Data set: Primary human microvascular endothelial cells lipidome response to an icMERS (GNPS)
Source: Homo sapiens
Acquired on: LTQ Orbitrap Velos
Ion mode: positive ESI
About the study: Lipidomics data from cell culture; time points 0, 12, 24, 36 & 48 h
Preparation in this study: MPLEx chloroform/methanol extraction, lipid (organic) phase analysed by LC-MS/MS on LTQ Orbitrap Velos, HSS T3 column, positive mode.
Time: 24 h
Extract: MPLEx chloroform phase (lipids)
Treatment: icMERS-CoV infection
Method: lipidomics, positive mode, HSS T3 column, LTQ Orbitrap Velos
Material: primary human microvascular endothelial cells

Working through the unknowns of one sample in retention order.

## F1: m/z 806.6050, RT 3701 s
1) 361.2733 17 <C23H37O3+>
2) 387.2755 5
3) 392.2901 21 <C24H40O4+•>
4) 415.3126 9
5) 420.3119 13 <C25H42NO4+>
6) 446.3316 100
7) 665.5962 10
8) 788.6246 18
Interpretation: Ion formula C47H85NO7P+; adduct and structure open. A better scan would help confirm this.

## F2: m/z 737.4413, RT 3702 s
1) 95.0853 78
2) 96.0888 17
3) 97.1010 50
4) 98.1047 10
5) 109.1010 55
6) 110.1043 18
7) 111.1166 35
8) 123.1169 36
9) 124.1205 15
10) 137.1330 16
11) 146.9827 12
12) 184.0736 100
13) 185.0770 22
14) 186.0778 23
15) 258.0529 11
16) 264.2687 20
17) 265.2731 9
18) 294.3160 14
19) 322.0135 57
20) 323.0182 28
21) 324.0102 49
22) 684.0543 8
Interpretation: Fragments with one fitting formula: 137.1330 C10H17+, 123.1169 C9H15+, 111.1166 C8H15+, 109.1010 C8H13+, 97.1010 C7H13+, 95.0853 C7H11+. No formula scored well. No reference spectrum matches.

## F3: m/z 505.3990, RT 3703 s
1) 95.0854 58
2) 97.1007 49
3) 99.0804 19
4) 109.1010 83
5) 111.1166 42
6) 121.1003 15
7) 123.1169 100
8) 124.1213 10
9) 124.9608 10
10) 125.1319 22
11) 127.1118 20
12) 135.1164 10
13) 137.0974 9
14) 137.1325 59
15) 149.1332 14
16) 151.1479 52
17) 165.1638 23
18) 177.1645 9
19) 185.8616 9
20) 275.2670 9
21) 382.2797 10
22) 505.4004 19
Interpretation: Fragments with one fitting formula: 165.1638 C12H21+, 151.1479 C11H19+, 137.1325 C10H17+, 135.1164 C10H15+, 127.1118 C8H15O+, 125.1319 C9H17+, 123.1169 C9H15+, 121.1003 C9H13+, 111.1166 C8H15+, 109.1010 C8H13+, 99.0804 C6H11O+, 97.1007 C7H13+, 95.0854 C7H11+. No formula scored well. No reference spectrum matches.

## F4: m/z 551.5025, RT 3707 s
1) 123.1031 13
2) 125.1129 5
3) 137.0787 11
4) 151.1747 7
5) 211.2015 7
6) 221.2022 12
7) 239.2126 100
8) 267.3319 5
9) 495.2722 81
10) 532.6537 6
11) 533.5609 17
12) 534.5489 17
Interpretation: Ion formula C35H67O4+; adduct and structure open. A better scan would help confirm this.

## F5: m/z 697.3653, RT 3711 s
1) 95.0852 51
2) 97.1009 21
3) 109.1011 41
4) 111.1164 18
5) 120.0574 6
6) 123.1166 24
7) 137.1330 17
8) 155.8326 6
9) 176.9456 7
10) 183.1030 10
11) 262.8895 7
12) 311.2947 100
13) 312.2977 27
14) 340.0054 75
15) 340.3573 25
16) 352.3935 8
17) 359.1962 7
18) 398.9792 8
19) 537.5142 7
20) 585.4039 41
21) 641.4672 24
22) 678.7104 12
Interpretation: Fragments with one fitting formula: 137.1330 C10H17+, 123.1166 C9H15+, 111.1164 C8H15+, 109.1011 C8H13+, 97.1009 C7H13+, 95.0852 C7H11+. No formula scored well. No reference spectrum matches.

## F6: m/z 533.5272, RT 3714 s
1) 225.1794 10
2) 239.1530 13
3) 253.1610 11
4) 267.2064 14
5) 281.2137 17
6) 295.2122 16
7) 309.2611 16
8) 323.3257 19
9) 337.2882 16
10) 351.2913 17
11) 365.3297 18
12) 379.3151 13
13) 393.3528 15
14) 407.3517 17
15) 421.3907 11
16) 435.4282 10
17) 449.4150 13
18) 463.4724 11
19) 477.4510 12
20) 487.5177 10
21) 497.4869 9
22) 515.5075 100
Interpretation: Ion formula C36H69O2+; adduct and structure open. A better scan would help confirm this. Much of the strong signal is not assigned to this ion.

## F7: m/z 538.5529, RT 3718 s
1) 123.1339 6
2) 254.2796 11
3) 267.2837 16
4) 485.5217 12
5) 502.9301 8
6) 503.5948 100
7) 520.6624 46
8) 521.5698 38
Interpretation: Ion formula probably C35H72NO2+. A better scan would help confirm this. Much of the strong signal is not assigned to this ion.

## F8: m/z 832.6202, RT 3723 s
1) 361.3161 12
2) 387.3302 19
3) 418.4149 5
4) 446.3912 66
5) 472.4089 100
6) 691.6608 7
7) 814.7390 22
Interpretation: Ion formula C49H87NO7P+; adduct and structure open. A better scan would help confirm this.

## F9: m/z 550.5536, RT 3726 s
1) 95.0853 90 <C7H11+>
2) 97.1009 35 <C7H13+>
3) 109.1010 74 <C8H13+>
4) 111.1166 16 <C8H15+>
5) 123.1168 50 <C9H15+>
6) 125.1324 12 <C9H17+>
7) 137.1326 26 <C10H17+>
8) 151.1482 11 <C11H19+>
9) 165.1640 9 <C12H21+>
10) 211.2059 18 <C14H27O+>
11) 221.2265 16 <C16H29+>
12) 239.2370 100 <C16H31O+>
13) 267.2686 10 <C18H35O+>
Interpretation: Ion formula probably C36H72NO2+. Another ion of the same compound would help confirm this.

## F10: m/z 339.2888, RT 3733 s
1) 93.0696 4 <C7H9+>
2) 95.0852 17 <C7H11+>
3) 97.0645 2 <C6H9O+>
4) 97.1009 12 <C7H13+>
5) 107.0854 5 <C8H11+>
6) 109.1010 11 <C8H13+>
7) 111.0803 2 <C7H11O+>
8) 111.1166 6 <C8H15+>
9) 121.1011 13 <C9H13+>
10) 123.1168 4 <C9H15+>
11) 125.0959 3 <C8H13O+>
12) 135.1169 13 <C10H15+>
13) 137.1323 2 <C10H17+>
14) 139.1119 3 <C9H15O+>
15) 149.1324 8 <C11H17+>
16) 151.1481 2 <C11H19+>
17) 153.1271 2 <C10H17O+>
18) 163.1482 4 <C12H19+>
19) 165.1639 2 <C12H21+>
20) 247.2418 6 <C18H31+ (loss of C3H8O3)>
21) 265.2524 9 <C18H33O+ (loss of C3H6O2)>
22) 339.2891 100 <C21H39O3+ (precursor)>
Interpretation: Likely formula C21H40O4 ([M+H-H2O]+, ion C21H39O3+).

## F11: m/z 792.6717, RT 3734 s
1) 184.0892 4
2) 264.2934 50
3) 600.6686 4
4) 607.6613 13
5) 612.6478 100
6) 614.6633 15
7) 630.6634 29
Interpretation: Ion formula C48H90NO7+; adduct and structure open. A better scan would help confirm this.

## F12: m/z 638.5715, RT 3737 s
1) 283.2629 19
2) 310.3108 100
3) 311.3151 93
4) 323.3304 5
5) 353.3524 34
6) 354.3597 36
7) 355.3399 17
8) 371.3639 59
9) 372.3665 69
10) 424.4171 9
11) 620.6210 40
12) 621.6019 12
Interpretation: Ion formula probably C39H76NO5+.

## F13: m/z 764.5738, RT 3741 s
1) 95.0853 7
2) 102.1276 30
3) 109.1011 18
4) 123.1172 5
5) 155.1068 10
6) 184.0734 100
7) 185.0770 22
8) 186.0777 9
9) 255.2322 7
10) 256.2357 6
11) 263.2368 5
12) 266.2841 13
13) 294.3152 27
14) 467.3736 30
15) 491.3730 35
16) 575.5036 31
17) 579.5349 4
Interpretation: Fragments with one fitting formula: 155.1068 C9H15O2+, 109.1011 C8H13+, 102.1276 C6H16N+, 95.0853 C7H11+. No formula scored well. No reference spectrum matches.

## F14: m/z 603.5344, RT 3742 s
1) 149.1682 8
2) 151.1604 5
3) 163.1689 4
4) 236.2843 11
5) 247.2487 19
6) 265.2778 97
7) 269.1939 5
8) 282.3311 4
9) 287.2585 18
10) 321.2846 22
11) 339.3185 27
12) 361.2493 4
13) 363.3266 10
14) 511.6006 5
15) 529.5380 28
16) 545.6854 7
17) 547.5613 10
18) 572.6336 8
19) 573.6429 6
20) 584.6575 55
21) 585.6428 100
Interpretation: Ion formula C39H71O4+; adduct and structure open. A better scan would help confirm this. Much of the strong signal is not assigned to this ion.

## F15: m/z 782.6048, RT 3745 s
1) 364.2845 23 <C22H38NO3+>
2) 390.3199 6
3) 391.4393 38
4) 392.3152 100 <C24H42NO3+>
5) 419.3835 13
6) 641.6537 15
7) 764.6713 18
Interpretation: Ion formula probably C45H85NO7P+.

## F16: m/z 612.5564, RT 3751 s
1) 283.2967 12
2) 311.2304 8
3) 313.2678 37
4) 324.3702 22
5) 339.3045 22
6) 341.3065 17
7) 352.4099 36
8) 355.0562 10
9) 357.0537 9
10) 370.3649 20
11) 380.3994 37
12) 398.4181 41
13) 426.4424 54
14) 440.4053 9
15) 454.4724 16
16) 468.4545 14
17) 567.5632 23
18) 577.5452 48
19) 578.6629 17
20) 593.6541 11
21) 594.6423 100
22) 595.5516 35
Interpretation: Ion formula probably C37H74NO5+.

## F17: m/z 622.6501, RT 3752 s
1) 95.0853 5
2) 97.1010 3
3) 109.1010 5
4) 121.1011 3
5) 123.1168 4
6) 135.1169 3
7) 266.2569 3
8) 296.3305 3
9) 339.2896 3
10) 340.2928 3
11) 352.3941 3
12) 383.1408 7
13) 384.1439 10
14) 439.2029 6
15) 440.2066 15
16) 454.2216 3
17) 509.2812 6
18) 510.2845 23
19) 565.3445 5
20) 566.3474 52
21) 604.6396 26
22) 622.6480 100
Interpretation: Ion formula probably C41H84NO2+. A better scan would help confirm this.

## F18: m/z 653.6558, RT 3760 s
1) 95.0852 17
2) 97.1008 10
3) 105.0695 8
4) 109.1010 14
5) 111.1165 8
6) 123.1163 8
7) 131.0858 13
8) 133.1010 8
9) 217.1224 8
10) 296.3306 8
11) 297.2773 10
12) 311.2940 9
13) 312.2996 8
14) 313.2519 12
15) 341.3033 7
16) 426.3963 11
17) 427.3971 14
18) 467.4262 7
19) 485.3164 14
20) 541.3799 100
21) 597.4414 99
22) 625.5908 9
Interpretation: Fragments with one fitting formula: 133.1010 C10H13+, 131.0858 C10H11+, 123.1163 C9H15+, 111.1165 C8H15+, 109.1010 C8H13+, 105.0695 C8H9+, 97.1008 C7H13+, 95.0852 C7H11+. No formula scored well. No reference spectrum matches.

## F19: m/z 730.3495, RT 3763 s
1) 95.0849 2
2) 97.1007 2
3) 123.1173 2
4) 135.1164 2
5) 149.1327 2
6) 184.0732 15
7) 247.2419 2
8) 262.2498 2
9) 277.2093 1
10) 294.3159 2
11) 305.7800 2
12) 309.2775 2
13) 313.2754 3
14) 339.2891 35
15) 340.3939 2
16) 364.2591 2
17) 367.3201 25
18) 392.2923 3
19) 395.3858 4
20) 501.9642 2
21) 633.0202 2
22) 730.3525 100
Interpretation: Fragments with one fitting formula: 149.1327 C11H17+, 135.1164 C10H15+, 123.1173 C9H15+, 97.1007 C7H13+, 95.0849 C7H11+. No formula scored well. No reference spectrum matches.

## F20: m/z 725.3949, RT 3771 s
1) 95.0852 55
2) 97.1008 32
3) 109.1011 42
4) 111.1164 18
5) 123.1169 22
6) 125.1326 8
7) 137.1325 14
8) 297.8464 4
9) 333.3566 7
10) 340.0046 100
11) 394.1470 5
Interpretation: Fragments with one fitting formula: 137.1325 C10H17+, 125.1326 C9H17+, 123.1169 C9H15+, 111.1164 C8H15+, 109.1011 C8H13+, 97.1008 C7H13+, 95.0852 C7H11+. No formula scored well. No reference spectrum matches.

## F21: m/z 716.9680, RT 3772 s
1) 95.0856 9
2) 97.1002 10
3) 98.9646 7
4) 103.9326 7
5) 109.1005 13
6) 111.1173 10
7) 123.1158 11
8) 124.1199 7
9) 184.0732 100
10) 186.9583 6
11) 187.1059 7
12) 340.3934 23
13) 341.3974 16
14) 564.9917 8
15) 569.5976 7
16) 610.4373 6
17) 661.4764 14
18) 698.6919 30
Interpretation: Fragments with one fitting formula: 111.1173 C8H15+, 109.1005 C8H13+, 95.0856 C7H11+. No formula scored well. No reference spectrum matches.

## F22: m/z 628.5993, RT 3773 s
1) 250.2535 13 <C17H32N+>
2) 262.2531 100 <C18H32N+>
3) 263.2566 11
4) 264.2686 17 <C18H34N+>
5) 280.2637 18 <C18H34NO+>
Interpretation: Tentatively the lipid Cer 42:3;O2 (C42H79NO3, [M+H-H2O]+).
